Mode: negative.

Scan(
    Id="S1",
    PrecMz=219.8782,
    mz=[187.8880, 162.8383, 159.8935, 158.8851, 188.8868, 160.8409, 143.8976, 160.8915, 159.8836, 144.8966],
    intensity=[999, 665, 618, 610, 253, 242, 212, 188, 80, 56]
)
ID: Likely inorganic or metal-containing ion. Confidence 0.80. Elutes at 32.1 min. Collision energy 21.5.

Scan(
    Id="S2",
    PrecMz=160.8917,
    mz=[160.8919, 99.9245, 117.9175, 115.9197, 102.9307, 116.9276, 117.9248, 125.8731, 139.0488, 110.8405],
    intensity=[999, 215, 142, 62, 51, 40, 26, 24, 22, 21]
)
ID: Likely inorganic or metal-containing ion. Confidence 0.80. The spectrum may be mixed. Elutes at 32.1 min. Collision energy 21.5.

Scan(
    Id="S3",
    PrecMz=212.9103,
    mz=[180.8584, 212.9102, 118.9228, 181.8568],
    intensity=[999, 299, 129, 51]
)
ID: Likely inorganic or metal-containing ion. Confidence 0.80. The spectrum may be mixed. Elutes at 32.1 min. Collision energy 21.5.

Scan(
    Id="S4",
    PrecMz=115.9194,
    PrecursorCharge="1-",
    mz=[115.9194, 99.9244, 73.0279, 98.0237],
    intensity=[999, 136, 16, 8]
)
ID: Likely inorganic or metal-containing ion. Confidence 0.80. Elutes at 32.1 min. Collision energy 21.5.

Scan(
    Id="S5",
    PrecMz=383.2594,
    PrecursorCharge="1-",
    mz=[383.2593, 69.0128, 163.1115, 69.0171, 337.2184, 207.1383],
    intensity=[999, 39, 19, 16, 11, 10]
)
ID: Ion formula C25H35O3-; adduct and structure open. A better scan would help confirm this. Elutes at 32.1 min. Collision energy 21.5.

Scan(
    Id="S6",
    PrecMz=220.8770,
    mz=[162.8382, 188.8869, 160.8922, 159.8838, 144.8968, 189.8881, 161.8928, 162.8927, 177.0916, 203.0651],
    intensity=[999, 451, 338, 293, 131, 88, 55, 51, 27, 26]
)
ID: Likely inorganic or metal-containing ion. Confidence 0.80. The spectrum may be mixed. Elutes at 32.1 min. Collision energy 21.5.

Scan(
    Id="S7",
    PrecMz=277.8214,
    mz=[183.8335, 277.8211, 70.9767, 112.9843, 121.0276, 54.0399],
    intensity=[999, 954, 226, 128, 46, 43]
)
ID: Likely inorganic or metal-containing ion. Confidence 0.80. Elutes at 32.1 min. Collision energy 21.5.

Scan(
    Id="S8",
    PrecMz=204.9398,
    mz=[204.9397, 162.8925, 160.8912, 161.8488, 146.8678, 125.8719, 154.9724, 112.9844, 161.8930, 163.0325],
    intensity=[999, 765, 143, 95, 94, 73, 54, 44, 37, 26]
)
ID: Likely inorganic or metal-containing ion. Confidence 0.80. Elutes at 32.1 min. Collision energy 21.5.

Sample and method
Organism or sample type: Solanum lycopersicum
Mass spectrometer: Thermo Q Exactive Plus Orbitrap
Preparation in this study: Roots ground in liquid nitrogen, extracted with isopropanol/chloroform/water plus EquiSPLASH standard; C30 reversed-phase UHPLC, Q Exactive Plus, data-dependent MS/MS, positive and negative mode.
Sample metadata: extract: isopropanol/chloroform/methanol lipid extraction; method: C30 reversed phase, negative mode; material: roots; treatment: control (no waterlogging); strain: Moneymaker
Dataset: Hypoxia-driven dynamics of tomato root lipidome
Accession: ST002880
